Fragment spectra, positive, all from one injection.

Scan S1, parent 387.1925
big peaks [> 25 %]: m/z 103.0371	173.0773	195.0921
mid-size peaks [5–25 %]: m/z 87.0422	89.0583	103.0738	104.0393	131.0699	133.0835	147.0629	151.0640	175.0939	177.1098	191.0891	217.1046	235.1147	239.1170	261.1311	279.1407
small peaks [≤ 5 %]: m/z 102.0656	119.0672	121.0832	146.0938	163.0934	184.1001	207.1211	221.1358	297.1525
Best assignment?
Reads as magnesium adduct ion (MgC17H33NO5S+). Estimated probability 0.57. It comes off at 3.3 min.

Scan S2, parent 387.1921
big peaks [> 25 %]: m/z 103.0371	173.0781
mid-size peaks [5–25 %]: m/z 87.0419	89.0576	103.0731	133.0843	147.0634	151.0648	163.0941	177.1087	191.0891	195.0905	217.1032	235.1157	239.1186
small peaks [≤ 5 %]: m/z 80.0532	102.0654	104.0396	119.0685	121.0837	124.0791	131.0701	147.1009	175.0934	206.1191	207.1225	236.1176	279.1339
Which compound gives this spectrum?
Reads as magnesium adduct ion (MgC17H33NO5S+). Estimated probability 0.57. It comes off at 3.3 min.

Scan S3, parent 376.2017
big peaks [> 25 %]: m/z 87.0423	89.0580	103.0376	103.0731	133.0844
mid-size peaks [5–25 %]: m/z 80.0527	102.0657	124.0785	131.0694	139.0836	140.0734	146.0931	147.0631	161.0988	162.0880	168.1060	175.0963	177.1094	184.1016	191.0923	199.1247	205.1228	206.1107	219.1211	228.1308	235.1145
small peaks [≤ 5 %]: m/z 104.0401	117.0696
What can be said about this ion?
Reads as magnesium adduct ion (MgC13H33N2O7Na+). Estimated probability 0.59. It comes off at 3.3 min.

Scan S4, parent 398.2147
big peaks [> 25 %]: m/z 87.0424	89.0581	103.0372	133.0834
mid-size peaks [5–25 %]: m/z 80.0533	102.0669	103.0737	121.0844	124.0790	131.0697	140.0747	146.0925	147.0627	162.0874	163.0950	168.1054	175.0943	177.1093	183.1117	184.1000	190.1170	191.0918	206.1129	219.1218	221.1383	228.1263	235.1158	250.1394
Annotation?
Reads as magnesium adduct ion (MgC16H37NO6Cl+). Estimated probability 0.57. It comes off at 3.3 min.

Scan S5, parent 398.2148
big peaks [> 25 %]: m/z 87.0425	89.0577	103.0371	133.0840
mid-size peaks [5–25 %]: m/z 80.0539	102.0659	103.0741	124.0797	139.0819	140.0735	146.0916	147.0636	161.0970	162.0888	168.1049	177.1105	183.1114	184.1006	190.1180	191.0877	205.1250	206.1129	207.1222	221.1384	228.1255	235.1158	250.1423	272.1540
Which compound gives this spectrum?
Reads as magnesium adduct ion (MgC16H37NO6Cl+). Estimated probability 0.57. It comes off at 3.4 min.

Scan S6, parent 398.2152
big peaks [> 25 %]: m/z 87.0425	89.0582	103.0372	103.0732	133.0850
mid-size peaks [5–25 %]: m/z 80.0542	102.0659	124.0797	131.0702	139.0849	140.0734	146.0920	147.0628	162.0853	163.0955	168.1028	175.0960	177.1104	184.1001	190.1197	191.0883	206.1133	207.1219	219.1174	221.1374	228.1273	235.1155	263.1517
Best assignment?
Reads as magnesium adduct ion (MgC16H37NO6Cl+). Estimated probability 0.57. It comes off at 3.4 min.

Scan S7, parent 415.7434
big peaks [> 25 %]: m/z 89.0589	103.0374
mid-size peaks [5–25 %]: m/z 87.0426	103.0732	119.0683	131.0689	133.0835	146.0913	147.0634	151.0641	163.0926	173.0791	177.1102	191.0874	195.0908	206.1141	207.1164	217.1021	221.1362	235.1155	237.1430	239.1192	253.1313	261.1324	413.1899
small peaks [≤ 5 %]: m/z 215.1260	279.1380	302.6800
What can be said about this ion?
By mass alone: 146.0913 C5H12N3O2+, 89.0589 C4H9O2+. Commonly read as 89.0589 (polyethylene glycol unit), though other structures fit. It comes off at 3.4 min.

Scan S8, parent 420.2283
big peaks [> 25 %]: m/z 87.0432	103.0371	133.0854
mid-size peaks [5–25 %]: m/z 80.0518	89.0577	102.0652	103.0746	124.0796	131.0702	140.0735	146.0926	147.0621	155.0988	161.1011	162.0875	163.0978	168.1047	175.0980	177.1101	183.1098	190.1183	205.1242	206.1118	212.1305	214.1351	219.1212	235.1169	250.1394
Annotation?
By mass alone: 102.0652 C3H8N3O+, 87.0432 C4H7O2+. It comes off at 3.4 min.

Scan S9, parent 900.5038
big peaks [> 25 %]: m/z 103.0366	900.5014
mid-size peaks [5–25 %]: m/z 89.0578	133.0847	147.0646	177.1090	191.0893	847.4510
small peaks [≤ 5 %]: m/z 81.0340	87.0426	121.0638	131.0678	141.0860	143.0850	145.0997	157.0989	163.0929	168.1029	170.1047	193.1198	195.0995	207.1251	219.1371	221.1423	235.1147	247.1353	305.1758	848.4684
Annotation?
By mass alone: 143.0850 C11H11+, 81.0340 C5H5O+. It comes off at 3.4 min.

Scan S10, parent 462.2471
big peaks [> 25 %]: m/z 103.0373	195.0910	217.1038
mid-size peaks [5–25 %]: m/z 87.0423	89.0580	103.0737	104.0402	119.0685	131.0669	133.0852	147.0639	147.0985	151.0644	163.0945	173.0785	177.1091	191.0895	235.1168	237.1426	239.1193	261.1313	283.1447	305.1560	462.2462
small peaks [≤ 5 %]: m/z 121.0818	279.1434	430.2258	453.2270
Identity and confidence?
Ion formula probably C23H37NNaO7+. Another ion of the same compound would help confirm this. It comes off at 3.5 min.

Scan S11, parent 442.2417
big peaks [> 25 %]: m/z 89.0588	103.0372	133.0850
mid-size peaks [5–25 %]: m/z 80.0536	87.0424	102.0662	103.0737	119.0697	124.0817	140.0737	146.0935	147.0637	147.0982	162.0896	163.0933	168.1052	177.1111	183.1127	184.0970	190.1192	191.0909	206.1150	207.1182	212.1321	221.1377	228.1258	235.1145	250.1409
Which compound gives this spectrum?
By mass alone: 119.0697 C5H11O3+, 89.0588 C4H9O2+. Commonly read as 89.0588 (polyethylene glycol unit), though other structures fit. It comes off at 3.5 min.

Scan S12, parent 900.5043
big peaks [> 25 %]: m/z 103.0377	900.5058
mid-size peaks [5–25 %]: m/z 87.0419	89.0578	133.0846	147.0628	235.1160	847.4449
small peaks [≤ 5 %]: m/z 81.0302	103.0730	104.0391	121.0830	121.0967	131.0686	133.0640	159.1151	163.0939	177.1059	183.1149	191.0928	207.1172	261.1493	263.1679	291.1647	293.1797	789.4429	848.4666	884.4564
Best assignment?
By mass alone: 121.0967 C4H13N2O2+, 103.0377 C4H7O3+. It comes off at 3.5 min.

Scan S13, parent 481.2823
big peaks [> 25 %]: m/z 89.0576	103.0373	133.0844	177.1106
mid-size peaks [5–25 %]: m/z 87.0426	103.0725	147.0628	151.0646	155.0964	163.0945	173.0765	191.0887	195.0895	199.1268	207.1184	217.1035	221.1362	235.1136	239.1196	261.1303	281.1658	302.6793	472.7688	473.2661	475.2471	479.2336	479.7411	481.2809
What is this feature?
Ion formula probably C26H41O8+. This scan alone may not settle the call. Much of the strong signal is not assigned to this ion. It comes off at 3.5 min.

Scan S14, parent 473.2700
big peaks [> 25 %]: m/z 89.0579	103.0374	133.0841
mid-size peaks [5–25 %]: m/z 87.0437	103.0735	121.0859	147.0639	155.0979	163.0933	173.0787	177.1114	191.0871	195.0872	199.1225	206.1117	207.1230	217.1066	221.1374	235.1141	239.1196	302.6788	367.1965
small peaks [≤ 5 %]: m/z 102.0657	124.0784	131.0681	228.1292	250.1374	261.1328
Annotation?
Ion formula probably C20H37N6O7+. This spectrum alone may not be enough to confirm it. Estimated probability 0.58. It comes off at 3.5 min.
Fragment ions: m/z 87.0437 C4H7O2+; m/z 102.0657 C3H8N3O+; m/z 121.0859 C5H13O3+; m/z 177.1114 C8H17O4+; m/z 195.0872 C8H11N4O2+; m/z 199.1225 C13H15N2+; m/z 221.1374 C10H21O5+; m/z 228.1292 C5H18N5O5+; m/z 235.1141 C6H15N6O4+; m/z 261.1328 C12H21O6+; m/z 367.1965 C17H27N4O5+

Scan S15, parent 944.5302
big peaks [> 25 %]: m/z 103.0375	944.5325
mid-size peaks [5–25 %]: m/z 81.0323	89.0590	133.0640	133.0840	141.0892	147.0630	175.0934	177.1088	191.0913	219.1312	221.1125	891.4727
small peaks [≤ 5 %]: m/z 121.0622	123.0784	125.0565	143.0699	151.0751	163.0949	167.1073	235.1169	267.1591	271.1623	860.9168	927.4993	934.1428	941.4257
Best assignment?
Neutral losses: NH3 to 927.4993. By mass alone: 167.1073 C10H15O2+, 89.0590 C4H9O2+. It comes off at 3.5 min.

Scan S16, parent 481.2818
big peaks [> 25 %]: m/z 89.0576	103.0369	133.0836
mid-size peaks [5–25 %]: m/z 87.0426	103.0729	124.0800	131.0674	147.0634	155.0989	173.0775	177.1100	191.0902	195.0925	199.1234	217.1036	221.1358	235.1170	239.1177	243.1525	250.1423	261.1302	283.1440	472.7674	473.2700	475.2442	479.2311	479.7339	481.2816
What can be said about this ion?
Ion formula probably C26H41O8+. This scan alone may not settle the call. Much of the strong signal is not assigned to this ion. It comes off at 3.5 min.

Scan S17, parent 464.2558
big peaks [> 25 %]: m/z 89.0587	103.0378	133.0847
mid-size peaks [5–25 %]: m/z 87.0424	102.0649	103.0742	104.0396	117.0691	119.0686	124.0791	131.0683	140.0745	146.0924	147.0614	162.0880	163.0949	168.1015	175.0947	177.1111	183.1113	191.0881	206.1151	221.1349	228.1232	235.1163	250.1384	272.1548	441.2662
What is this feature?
By mass alone: 117.0691 C9H9+, 103.0378 C4H7O3+, 89.0587 C4H9O2+. Commonly read as 89.0587 (polyethylene glycol unit), though other structures fit. It comes off at 3.5 min.

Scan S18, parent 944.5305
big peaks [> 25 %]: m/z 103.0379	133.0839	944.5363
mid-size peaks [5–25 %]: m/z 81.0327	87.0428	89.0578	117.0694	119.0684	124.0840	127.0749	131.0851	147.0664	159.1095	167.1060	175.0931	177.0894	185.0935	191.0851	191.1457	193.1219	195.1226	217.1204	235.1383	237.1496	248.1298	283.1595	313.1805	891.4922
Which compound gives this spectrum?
By mass alone: 131.0851 C10H11+, 117.0694 C9H9+, 103.0379 C4H7O3+, 87.0428 C4H7O2+. It comes off at 3.5 min.

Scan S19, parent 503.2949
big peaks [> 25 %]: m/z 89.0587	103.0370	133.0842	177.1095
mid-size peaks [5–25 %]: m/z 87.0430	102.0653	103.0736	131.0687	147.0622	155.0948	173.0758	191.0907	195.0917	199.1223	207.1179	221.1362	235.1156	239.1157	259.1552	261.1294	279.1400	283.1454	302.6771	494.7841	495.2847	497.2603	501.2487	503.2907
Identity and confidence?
By mass alone: 102.0653 C3H8N3O+, 89.0587 C4H9O2+, 87.0430 C4H7O2+. Commonly read as 89.0587 (polyethylene glycol unit), though other structures fit. It comes off at 3.5 min.

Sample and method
Species: Homo sapiens
MS platform: maXis
Study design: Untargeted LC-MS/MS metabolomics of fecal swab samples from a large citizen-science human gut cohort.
Material: feces
Extract: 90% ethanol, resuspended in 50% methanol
Clinical group: unhealthy (not otherwise specified)
Data set: AmericanGut3K dataset
MassIVE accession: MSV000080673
